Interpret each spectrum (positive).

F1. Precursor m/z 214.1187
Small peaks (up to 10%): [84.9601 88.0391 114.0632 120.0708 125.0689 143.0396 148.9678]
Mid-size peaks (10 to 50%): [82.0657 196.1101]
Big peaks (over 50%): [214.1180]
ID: Likely formula C9H15N3O3 ([M+H]+, ion C9H16N3O3+). Elutes at 31 s.

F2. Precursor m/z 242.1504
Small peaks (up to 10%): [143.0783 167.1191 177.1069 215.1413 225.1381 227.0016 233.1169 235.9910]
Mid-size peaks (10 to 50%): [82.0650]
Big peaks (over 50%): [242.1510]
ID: Precursor loses C2H5NO2 to 167.1191. Low-mass fragments fit 82.0650 C5H8N+. Elutes at 123 s.

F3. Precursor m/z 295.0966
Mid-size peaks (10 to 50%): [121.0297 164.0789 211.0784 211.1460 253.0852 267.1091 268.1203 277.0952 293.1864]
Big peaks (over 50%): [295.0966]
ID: Ion formula probably C18H15O4+. Much of the strong signal is not assigned to this ion. Elutes at 194 s.

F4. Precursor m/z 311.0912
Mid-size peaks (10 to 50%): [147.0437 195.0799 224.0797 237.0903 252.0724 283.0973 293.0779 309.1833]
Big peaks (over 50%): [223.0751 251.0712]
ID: Likely formula C18H14O5 ([M+H]+, ion C18H15O5+). Estimated probability 0.81. Elutes at 201 s.
Annotated peaks: 147.0437 C9H7O2+; 195.0799 C14H11O+; 223.0751 C15H11O2+; 237.0903 C16H13O2+; 251.0712 C16H11O3+; 283.0973 C17H15O4+

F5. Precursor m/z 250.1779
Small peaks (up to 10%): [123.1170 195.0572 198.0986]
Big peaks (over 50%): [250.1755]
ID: The ion is C13H25NNaO2+. Another ion of the same compound would help confirm this. Elutes at 275 s.

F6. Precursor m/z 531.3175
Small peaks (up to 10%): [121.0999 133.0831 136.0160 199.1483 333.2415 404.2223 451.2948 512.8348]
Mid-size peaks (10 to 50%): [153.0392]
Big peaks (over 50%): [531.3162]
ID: No annotation. Elutes at 335 s.

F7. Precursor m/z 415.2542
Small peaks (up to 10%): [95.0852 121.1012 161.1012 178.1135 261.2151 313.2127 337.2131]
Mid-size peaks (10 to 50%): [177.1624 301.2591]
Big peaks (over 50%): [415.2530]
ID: Low-mass fragments fit 121.1012 C9H13+, 95.0852 C7H11+. Elutes at 360 s.

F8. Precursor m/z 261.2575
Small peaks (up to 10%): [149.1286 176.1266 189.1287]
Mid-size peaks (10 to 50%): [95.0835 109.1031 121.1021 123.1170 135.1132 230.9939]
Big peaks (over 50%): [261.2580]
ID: Ion formula probably C19H33+. Elutes at 395 s.

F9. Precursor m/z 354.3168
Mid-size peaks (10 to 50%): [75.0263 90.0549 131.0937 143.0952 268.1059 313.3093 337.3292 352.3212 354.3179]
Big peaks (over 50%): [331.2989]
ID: Low-mass fragments fit 90.0549 C3H8NO2+. Elutes at 405 s.

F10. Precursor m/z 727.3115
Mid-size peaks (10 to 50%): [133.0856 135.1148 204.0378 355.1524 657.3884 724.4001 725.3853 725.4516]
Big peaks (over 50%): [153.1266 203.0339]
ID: Likely formula C42H46O11 ([M+H]+, ion C42H47O11+). Elutes at 405 s.

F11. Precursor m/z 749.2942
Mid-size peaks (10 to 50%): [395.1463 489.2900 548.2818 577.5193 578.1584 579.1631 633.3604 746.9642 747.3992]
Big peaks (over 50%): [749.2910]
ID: Ion formula probably C42H46NaO11+. Another ion of the same compound would help confirm this. Elutes at 405 s.

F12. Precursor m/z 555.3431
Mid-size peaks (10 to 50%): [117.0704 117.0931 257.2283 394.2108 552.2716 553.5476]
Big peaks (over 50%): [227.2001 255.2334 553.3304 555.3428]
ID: Low-mass fragments fit 117.0704 C9H9+. Elutes at 408 s.

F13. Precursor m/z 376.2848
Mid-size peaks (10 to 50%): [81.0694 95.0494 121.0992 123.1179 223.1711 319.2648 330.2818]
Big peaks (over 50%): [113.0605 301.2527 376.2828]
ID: The ion is C23H38NO3+. Elutes at 432 s.

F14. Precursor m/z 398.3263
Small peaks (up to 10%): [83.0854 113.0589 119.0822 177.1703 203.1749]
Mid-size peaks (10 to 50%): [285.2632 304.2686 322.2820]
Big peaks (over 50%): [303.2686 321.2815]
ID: The ion is C23H44NO4+. This scan alone may not settle the call. Elutes at 444 s.

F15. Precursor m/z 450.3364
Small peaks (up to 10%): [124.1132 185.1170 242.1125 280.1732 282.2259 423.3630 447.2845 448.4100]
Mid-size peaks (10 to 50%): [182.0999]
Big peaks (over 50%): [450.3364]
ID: Unassigned. Elutes at 498 s.

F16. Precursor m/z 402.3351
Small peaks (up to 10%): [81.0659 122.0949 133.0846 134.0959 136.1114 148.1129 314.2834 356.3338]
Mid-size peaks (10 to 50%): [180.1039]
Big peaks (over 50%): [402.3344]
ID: Ion formula probably C26H44NO2+. This scan alone may not settle the call. Elutes at 501 s.

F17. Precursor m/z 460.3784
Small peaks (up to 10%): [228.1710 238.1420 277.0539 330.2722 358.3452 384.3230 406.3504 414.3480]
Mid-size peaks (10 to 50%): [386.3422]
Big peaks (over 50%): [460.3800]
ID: Ion formula probably C29H50NO3+. Elutes at 522 s.

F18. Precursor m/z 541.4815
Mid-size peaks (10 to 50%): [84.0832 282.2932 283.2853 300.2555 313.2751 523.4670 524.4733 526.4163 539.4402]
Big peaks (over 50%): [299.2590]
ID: The ion is C33H65O5+. Elutes at 536 s.

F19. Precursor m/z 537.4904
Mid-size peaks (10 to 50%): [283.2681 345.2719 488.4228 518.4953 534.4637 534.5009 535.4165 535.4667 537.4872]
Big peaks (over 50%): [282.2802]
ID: Ion formula probably C34H65O4+. This scan alone may not settle the call. Much of the strong signal is not assigned to this ion. Elutes at 552 s.

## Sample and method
Sample origin: Homo sapiens
Instrument: maXis impact HD
This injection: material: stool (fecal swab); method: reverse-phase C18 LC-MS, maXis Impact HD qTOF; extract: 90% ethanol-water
Study: American Gut Phase 1 - Metabolomics
